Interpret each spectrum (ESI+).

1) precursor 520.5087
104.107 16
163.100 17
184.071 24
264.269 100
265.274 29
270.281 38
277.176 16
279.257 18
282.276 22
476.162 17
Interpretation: Tentative composition C34H66NO2+. Elutes at 8.2 min.

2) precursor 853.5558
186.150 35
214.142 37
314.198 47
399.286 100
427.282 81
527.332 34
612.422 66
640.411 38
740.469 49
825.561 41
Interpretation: Peaks explained: 427.282 C22H39N2O6+, 399.286 C21H39N2O5+. Tentative composition C44H77N4O12+. Confidence 0.58. Elutes at 10.5 min.

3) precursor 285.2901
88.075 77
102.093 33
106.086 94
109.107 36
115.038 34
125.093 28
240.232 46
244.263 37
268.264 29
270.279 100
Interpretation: Tentative composition C17H37N2O+. Some main peaks are unassigned, so the spectrum may be mixed. Elutes at 5.6 min.

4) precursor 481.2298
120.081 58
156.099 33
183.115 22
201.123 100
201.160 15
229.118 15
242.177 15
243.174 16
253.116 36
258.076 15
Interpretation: Low-mass fragments fit 120.081 C8H10N+. Often a marker: 120.081 (phenylalanine immonium); isomers are possible. Elutes at 3.5 min.

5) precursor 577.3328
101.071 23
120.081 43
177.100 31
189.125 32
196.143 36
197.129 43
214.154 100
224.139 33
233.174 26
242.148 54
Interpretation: Low-mass fragments fit 120.081 C8H10N+, 101.071 C4H9N2O+. Often a marker: 120.081 (phenylalanine immonium); isomers are possible. Elutes at 4.2 min.

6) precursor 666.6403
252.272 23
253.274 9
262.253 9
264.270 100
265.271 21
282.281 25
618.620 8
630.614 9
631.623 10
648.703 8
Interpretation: Likely the lipid Cer 42:1;O3 (C42H83NO4, [M+H]+). Confidence 0.75. Elutes at 10.9 min.

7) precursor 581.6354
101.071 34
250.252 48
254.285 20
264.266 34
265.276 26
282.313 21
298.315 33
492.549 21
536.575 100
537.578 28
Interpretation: Formula candidates: C38H81N2O+, score 0.29. Low-mass fragments fit 101.071 C4H9N2O+. Elutes at 11.2 min.

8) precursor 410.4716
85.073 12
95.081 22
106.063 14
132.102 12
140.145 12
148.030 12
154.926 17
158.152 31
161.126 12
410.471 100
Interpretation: Low-mass fragments fit 132.102 C6H14NO2+. Elutes at 12.7 min.

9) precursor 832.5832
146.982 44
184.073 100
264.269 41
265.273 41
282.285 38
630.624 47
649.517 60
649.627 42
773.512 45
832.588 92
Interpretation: Tentative composition C46H84NNaO8P+. Elutes at 12.8 min.

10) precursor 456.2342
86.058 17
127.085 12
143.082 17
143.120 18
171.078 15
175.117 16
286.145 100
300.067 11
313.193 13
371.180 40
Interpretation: Low-mass fragments fit 143.082 C6H11N2O2+. Elutes at 2.8 min.

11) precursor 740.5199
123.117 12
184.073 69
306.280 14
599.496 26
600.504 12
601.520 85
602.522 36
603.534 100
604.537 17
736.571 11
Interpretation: Tentative composition C41H75NO8P+. This scan alone may not settle the call. Confidence 0.85. Elutes at 9.4 min.

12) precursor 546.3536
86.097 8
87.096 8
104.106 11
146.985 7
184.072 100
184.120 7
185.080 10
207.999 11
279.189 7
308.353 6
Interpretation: Tentative composition C28H53NO7P+. Class: Glycerophospholipids. Confidence 0.69. Elutes at 6.7 min.

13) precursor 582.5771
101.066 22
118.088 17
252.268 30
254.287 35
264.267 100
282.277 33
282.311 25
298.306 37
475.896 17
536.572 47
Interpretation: Neutral losses: CH2O2 to 536.572. Elutes at 10.8 min.

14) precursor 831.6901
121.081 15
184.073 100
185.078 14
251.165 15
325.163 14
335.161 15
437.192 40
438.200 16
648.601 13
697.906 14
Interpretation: Tentative composition C47H96N2O7P+. This scan alone may not settle the call. Elutes at 5.8 min.

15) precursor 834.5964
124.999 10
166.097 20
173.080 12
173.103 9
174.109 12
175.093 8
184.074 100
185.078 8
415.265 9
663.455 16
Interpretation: Likely the lipid PC 40:6 (C48H84NO8P, [M+H]+). This scan alone may not settle the call. Confidence 0.76. Elutes at 11.8 min.

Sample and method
Study organism: Homo sapiens
MS platform: maXis
Study design: Co-cultures of cystic fibrosis sputum samples with fermented food samples were grown in the WinCF system. Designs include fermented foods alone, sputum alone, sputum with food, and fermented foods at varying pH.
Run details: material: fermented food; food sample: FF13
Dataset: CF Sputum vs. Food
